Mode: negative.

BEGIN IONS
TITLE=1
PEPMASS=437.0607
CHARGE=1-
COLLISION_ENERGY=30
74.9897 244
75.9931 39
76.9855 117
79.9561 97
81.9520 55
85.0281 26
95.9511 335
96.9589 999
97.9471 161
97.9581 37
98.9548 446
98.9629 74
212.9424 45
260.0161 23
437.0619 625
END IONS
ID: Likely inorganic or metal-containing ion. Estimated probability 0.80. Elutes at 5.5 min.

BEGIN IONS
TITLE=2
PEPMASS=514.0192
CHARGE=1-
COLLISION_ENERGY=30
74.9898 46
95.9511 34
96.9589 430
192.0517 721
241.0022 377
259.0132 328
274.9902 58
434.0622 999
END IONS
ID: Ion formula probably C16H20NO12S3-. Another ion of the same compound would help confirm this. Estimated probability 0.68. Elutes at 5.5 min.
Peak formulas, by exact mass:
  74.9898: C2H3OS-
  96.9589: HO4S-
  192.0517: C7H14NOS2-

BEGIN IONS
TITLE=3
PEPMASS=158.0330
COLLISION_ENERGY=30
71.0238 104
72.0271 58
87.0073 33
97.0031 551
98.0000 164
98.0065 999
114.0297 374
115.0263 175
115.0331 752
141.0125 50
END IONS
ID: Unassigned. The spectrum may be mixed. Elutes at 5.5 min.

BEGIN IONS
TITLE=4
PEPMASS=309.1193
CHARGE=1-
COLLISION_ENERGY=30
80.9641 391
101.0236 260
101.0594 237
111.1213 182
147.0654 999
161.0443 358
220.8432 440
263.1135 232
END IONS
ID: Ion formula probably C12H21O9-. Estimated probability 0.85. Elutes at 5.5 min.
Peak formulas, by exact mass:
  101.0236: C4H5O3-
  101.0594: C5H9O2-
  147.0654: C6H11O4-
  161.0443: C6H9O5-

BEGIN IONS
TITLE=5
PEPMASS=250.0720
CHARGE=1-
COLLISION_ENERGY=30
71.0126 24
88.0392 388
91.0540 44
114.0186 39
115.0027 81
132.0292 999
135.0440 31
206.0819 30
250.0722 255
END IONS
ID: [M-H]- of C12H13NO5, probably Phenylacetylaspartic acid, O=C(O)CC(NC(=O)Cc1ccccc1)C(=O)O. Class: Carboxylic acids and derivatives. Estimated probability 0.85. Elutes at 5.6 min.
Candidates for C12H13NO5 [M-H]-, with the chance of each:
  Phenylacetylaspartic acid, O=C(O)CC(NC(=O)Cc1ccccc1)C(=O)O: 0.85
  none of these: 0.15
Peak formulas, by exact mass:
  88.0392: C3H6NO2-
  91.0540: C7H7-
  115.0027: C4H3O4-
  132.0292: C4H6NO4-
  250.0722: C12H12NO5- precursor

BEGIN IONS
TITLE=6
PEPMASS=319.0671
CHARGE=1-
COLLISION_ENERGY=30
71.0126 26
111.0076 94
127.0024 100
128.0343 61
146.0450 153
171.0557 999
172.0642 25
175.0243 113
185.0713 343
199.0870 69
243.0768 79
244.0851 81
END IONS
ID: Low-mass fragments fit 128.0343 C5H6NO3-, 127.0024 C5H3O4-, 111.0076 C5H3O3-. Tentative formulas, best first: C13H11N4O6- (score 0.17, explains 87%). Elutes at 5.6 min.

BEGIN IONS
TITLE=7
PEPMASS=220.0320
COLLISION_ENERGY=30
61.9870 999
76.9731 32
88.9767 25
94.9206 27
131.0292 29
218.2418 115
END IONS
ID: Likely inorganic or metal-containing ion. Estimated probability 0.65. Elutes at 5.6 min.

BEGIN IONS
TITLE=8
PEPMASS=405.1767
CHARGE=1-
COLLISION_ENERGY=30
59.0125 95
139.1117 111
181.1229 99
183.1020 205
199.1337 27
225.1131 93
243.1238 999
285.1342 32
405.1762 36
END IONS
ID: Likely formula C18H30O10 ([M-H]-, ion C18H29O10-). Elutes at 5.6 min.

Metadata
Organism: Arabidopsis thaliana
Acquired on: Thermo Q Exactive HF hybrid Orbitrap
Material: plant tissue
Method: HILIC amide, negative mode
Title: Arabidopsis Nit1 knockout metabolomics
Repository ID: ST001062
